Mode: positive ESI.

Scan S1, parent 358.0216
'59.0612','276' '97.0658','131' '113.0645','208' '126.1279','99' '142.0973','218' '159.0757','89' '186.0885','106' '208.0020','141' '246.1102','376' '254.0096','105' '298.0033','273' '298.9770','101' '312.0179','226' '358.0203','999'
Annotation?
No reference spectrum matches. Formula: undetermined. Small ions: 126.1279 C8H16N+, 97.0658 C6H9O+, 59.0612 C2H7N2+. Retention time: 2805 s.

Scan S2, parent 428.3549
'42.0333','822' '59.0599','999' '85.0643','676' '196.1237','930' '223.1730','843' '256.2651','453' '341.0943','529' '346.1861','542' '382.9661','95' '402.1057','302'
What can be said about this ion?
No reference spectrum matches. Formula: undetermined. Small ions: 59.0599 C2H7N2+, 42.0333 C2H4N+. Retention time: 2914 s.

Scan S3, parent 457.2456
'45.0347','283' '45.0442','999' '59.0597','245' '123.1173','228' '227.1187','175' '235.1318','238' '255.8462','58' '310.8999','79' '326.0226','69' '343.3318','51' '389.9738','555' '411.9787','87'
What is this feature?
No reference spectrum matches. Formula: undetermined. Small ions: 123.1173 C9H15+, 59.0597 C2H7N2+. Retention time: 2957 s.

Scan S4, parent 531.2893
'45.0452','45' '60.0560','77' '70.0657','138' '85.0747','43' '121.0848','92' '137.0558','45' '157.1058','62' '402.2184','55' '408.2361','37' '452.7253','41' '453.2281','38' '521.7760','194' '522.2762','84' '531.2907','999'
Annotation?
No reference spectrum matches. Formula: undetermined. Small ions: 121.0848 C5H13O3+, 85.0747 C4H9N2+, 70.0657 C4H8N+. Retention time: 2958 s.

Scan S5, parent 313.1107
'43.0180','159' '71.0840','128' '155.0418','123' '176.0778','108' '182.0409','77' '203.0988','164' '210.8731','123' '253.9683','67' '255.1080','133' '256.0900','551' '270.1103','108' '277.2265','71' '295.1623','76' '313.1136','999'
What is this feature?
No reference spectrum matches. Formula: undetermined. Small ions: 43.0180 C2H3O+. Retention time: 2988 s.

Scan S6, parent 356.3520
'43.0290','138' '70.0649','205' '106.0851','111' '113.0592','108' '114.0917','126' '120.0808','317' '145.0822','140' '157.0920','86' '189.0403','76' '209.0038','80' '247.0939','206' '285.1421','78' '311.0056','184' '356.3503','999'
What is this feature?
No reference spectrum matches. Formula: undetermined. Small ions: 120.0808 C8H10N+, 106.0851 C4H12NO2+, 70.0649 C4H8N+. Retention time: 3136 s.

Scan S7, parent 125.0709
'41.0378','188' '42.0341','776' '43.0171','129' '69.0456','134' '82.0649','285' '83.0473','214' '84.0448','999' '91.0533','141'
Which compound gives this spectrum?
Ion formula probably C6H9N2O+. This scan alone may not settle the call. Estimated probability 0.84. Retention time: 3369 s.
Peaks: m/z 84.0448 C4H6NO+ (loss of C2H3N); m/z 82.0649 C5H8N+ (loss of HNCO); m/z 69.0456 C3H5N2+ (loss of C3H4O); m/z 43.0171 C2H3O+ (loss of C4H6N2); m/z 42.0341 C2H4N+ (loss of C4H5NO); m/z 41.0378 C3H5+ (loss of C3H4N2O)

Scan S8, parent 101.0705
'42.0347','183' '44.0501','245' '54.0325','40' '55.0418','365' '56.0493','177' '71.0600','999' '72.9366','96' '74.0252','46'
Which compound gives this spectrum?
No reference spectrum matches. Tentative formulas, best first: C4H9N2O+, score 0.72. The first would be C4H8N2O as [M+H]+. Under C4H9N2O+: fragment formulas: 71.0600 C3H7N2+, 56.0493 C3H6N+, 44.0501 C2H6N+, 42.0347 C2H4N+. Neutral losses: CH2O to 71.0600, CH3NO to 56.0493. Retention time: 3572 s.

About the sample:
Organism or sample type: Homo sapiens
MS platform: 6545 Q-TOF LC/MS
Sample metadata: dose: 10 uL injection
Title: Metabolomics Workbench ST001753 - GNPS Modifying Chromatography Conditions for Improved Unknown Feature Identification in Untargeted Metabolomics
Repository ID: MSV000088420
